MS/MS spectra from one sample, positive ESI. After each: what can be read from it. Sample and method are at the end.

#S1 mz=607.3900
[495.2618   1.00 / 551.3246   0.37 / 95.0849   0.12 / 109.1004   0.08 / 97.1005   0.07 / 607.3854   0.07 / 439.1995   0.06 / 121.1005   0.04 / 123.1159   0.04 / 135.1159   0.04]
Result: Ion C38H56O4P+, likely [M+H]+ of C38H55O4P; structure open. Eluted at 1868 s.
Peak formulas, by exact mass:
  95.0849: C7H11+
  97.1005: C7H13+
  109.1004: C8H13+
  121.1005: C9H13+
  123.1159: C9H15+
  439.1995: C26H32O4P+
  495.2618: C30H40O4P+
  551.3246: C34H48O4P+ (C4H8 lost)
  607.3854: precursor
Chance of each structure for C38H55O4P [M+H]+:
  15% CC(C)(C)c1ccc(OP(=O)(Oc2ccc(C(C)(C)C)cc2C(C)(C)C)Oc2ccc(C(C)(C)C)cc2C(C)(C)C)cc1 (in silico)
  6% (2-tert-butylphenyl) bis(2,4-ditert-butylphenyl) phosphate, CC(C)(C)c1ccc(OP(=O)(Oc2ccccc2C(C)(C)C)Oc2ccc(C(C)(C)C)cc2C(C)(C)C)c(C(C)(C)C)c1
  79% not listed

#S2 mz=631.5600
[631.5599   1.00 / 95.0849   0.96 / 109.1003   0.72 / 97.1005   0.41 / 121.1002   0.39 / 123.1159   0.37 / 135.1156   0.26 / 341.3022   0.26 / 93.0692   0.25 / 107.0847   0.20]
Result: Ion C41H75O4+, likely [M+H-H2O]+ of C41H76O5; structure open. Class: Glycerolipids. Eluted at 1845 s.
Peak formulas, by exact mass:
  93.0692: C7H9+
  95.0849: C7H11+
  97.1005: C7H13+
  107.0847: C8H11+
  109.1003: C8H13+
  121.1002: C9H13+
  123.1159: C9H15+
  135.1156: C10H15+
  341.3022: C21H41O3+
  631.5599: precursor

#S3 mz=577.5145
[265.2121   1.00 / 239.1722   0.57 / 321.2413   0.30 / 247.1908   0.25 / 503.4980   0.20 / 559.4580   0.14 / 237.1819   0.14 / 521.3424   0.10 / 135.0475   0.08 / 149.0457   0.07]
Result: Ion formula C37H69O4+; adduct and structure open. A better scan would help confirm this. Eluted at 1863 s.

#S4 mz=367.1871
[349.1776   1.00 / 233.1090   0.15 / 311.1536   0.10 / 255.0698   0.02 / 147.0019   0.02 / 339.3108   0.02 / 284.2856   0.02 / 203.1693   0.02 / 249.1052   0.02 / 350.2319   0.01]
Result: Ion formula C23H27O4+; adduct and structure open. A better scan would help confirm this. Eluted at 1877 s.
Peak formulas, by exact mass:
  349.1776: C23H25O3+ (H2O lost)

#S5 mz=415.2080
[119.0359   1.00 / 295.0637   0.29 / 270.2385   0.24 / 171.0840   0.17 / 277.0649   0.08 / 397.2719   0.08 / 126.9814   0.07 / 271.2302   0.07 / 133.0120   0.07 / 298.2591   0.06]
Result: Ion formula probably C24H31O6+. A better scan would help confirm this. Some main peaks are unassigned, so the spectrum may be mixed. Eluted at 1857 s.

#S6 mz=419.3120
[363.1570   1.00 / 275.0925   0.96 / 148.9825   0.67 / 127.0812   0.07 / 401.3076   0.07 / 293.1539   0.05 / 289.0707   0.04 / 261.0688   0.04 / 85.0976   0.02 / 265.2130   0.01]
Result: Ion formula C26H43O4+; adduct and structure open. A better scan would help confirm this. Some main peaks are unassigned, so the spectrum may be mixed. Eluted at 1861 s.

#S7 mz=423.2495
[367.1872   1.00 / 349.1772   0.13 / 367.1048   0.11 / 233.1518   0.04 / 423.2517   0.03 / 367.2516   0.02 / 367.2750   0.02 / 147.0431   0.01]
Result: Neutral losses: C4H8 to 367.1872. Formula candidates: C27H35O4+ (73% of fragment height). If C27H35O4+: fragments: 367.1872 C23H27O4+, 349.1772 C23H25O3+. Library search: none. Eluted at 1879 s.

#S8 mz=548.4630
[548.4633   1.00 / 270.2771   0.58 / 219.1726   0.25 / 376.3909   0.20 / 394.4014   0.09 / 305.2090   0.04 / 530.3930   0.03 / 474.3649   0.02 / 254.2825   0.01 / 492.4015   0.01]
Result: Ion formula probably C34H62NO4+. A better scan would help confirm this. Eluted at 1865 s.
Peak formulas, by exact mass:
  219.1726: C15H23O+
  270.2771: C17H36NO+
  305.2090: C19H29O3+
  376.3909: C26H50N+
  394.4014: C26H52NO+
  548.4633: precursor

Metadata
Sample origin: Homo sapiens
MS platform: LTQ Orbitrap Velos
Preparation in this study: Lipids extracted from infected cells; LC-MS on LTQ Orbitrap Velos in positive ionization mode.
Treatment: mock infection
Time: 0 h post-infection
Dose: MOI 5
Method: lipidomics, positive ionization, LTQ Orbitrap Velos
Material: cells
Strain: 2B4
Study: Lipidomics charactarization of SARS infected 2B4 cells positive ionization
Keywords: proteomics
MassIVE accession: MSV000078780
